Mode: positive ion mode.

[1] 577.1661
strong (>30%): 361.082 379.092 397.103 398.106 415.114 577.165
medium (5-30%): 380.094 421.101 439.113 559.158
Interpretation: Tentative formulas, best first: C18H35N4O13P2+ (94% of fragment height); C30H24F3N4O5+ (96% of fragment height). Retention time: 1.2 min.

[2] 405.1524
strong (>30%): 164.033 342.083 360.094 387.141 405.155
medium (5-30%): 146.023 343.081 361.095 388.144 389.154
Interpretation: Tentative formulas, best first: C20H22N4NaO4+ (79% of fragment height). Losses from the precursor: H2O to 387.141, C2H7N to 360.094. Retention time: 3.0 min.

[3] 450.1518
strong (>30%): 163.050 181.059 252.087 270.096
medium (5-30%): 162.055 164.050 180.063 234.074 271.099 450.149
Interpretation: Tentative formulas, best first: C21H28N3O4S2+ (94% of fragment height). Retention time: 1.3 min.

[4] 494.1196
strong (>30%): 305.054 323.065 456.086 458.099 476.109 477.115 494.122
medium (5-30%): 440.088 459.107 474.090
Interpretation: Tentative formulas, best first: C27H21NNaO7+ (81% of fragment height). Retention time: 3.6 min.

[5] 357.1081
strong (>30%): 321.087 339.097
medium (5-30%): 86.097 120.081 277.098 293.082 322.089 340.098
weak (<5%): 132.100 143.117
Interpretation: Losses from the precursor: H2O to 339.097. Small ions: 120.081 C8H10N+, 86.097 C5H12N+. Retention time: 2.8 min.

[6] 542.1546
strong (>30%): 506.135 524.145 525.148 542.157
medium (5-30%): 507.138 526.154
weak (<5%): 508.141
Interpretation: Tentative formulas, best first: C29H24N3O8+ (81% of fragment height). Retention time: 3.7 min.

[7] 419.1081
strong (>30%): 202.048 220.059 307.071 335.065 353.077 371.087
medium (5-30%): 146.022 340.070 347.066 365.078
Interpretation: Reads as metal adduct ion. Confidence 0.60. Retention time: 3.2 min.

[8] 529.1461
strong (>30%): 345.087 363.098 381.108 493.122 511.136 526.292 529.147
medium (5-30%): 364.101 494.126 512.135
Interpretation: Losses from the precursor: 2 H2O to 493.122. Retention time: 3.2 min.

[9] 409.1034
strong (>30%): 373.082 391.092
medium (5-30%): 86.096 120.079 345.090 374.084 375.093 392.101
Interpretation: Losses from the precursor: H2O to 391.092. Small ions: 120.079 C8H10N+, 86.096 C5H12N+. Retention time: 3.2 min.

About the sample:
Source: Homo sapiens
Acquired on: impact
Run details: material: feces; treatment: surgery (ileocolonic resection or colectomy); clinical group: Crohn's disease
Title: SEED Grants - IBD Fecal
